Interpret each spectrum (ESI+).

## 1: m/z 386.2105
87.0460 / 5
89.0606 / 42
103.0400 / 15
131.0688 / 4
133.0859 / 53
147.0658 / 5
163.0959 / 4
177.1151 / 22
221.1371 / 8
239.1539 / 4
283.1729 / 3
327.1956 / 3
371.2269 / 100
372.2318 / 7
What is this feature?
Likely magnesium adduct ion: MgC13H34N2O9+. A better scan would help confirm this. tR 2.7 min.

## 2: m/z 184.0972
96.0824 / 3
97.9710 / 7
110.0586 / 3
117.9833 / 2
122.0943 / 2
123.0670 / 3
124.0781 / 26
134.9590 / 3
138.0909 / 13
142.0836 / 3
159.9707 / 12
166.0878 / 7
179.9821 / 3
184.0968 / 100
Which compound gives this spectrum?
Composition C9H14NO3+; not identified further. tR 2.7 min.

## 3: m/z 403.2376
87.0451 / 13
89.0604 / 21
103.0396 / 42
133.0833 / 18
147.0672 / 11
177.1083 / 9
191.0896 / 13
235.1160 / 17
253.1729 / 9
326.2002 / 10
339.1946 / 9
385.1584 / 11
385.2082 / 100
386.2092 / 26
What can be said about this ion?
Likely magnesium adduct ion: MgC14H36N4O6Na+. tR 2.7 min.

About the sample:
Organism: Homo sapiens
Instrument: maXis impact HD
Sample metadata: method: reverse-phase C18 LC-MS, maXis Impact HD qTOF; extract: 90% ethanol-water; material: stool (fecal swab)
Data set: American Gut Phase 1 - Metabolomics
Keywords: human, stool, fecal, metabolome
MassIVE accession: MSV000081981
